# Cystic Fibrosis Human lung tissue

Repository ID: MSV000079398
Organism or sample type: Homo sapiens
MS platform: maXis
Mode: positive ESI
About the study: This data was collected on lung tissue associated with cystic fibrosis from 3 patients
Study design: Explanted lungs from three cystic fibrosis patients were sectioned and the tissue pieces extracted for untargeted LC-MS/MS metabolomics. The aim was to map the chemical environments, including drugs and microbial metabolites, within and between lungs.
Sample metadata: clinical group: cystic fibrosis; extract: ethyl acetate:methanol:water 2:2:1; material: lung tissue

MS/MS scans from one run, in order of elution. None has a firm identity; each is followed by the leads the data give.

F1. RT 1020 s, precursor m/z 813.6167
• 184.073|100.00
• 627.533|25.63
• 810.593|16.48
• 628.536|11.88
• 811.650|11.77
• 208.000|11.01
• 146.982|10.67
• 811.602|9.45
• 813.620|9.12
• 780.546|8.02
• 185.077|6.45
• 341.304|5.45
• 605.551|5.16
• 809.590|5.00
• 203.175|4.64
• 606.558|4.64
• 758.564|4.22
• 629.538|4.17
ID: A weak lead: PC 38:3, C46H86NO8P, [M+H]+. The selected precursor is its M+1 isotope peak. (p = 0.62)

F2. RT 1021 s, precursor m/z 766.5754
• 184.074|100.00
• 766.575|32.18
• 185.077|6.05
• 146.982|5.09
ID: Tentative composition C44H81NO7P+. Likely class: Glycerophospholipids. (p = 0.87)

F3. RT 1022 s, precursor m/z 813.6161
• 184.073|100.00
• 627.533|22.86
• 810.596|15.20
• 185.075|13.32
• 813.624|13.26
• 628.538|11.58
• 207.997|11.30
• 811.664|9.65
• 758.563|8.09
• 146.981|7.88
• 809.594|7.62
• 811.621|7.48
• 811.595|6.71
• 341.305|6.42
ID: Likely the lipid PC 38:3 (C46H86NO8P, [M+H]+). The selected precursor is its M+1 isotope peak. (p = 0.72)

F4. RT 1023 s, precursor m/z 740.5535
• 184.073|100.00
• 740.551|34.30
• 146.982|24.46
• 361.272|21.04 C23H37O3+
• 738.545|14.40
• 728.512|13.98
• 362.272|13.20
• 706.535|9.70
• 279.267|9.56 C19H35O+
• 185.077|7.28
• 124.998|7.06
• 378.271|6.70
• 707.551|6.49
• 732.548|6.27
• 111.116|5.71 C8H15+
• 484.281|5.49 C25H43NO6P+
• 727.579|5.49
• 736.562|5.49
• 695.464|5.28
ID: A weak lead: PC O-34:4, C42H78NO7P, [M+H]+. This scan alone may not settle the call. (p = 0.59)

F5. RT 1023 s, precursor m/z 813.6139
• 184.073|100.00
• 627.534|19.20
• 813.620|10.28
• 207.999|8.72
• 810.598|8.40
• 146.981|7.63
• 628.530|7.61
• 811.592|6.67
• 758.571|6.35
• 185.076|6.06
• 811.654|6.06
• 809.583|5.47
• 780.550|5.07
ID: Likely the lipid PC 38:3 (C46H86NO8P, [M+H]+). The selected precursor is its M+1 isotope peak. (p = 0.75)

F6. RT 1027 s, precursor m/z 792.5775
• 184.073|100.00
• 605.547|54.25
• 790.545|23.93
• 789.615|18.90
• 788.616|18.08
• 185.076|16.11
• 146.981|15.55
• 792.587|14.53
• 606.551|14.12
• 780.548|13.12
• 790.627|10.39
• 788.558|9.95
• 781.550|9.60
• 607.550|7.75
• 729.482|5.19
• 125.000|4.61
• 352.284|4.26 C21H38NO3+
ID: Likely formula C42H82NO10P ([M+H]+, ion C42H83NO10P+). Likely class: Glycerophospholipids. This scan alone may not settle the call. (p = 0.73)

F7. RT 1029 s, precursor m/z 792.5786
• 184.073|100.00
• 605.549|41.82 C39H73O4+
• 789.617|25.93
• 790.544|24.83
• 792.589|18.27
• 788.603|17.31
• 606.551|16.11
• 146.982|9.91
• 185.076|9.46
• 780.547|7.04
• 607.558|6.75
• 649.504|5.84 C39H69O7+
• 341.301|4.91
• 352.283|4.68 C21H38NO3+
• 730.483|4.58
ID: Likely formula C42H82NO10P ([M+H]+, ion C42H83NO10P+). Likely class: Glycerophospholipids. This scan alone may not settle the call. (p = 0.73)

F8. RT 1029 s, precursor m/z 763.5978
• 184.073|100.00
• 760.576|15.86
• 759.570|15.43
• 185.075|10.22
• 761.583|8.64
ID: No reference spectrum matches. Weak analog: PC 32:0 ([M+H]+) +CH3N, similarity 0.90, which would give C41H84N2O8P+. No formula scored well.

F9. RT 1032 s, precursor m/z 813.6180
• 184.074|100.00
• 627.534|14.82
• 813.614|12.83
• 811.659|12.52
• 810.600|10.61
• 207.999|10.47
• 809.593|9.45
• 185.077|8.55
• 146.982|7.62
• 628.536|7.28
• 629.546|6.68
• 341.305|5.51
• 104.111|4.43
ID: A weak lead: PC 38:3, C46H86NO8P, [M+H]+. The selected precursor is its M+1 isotope peak. (p = 0.63)
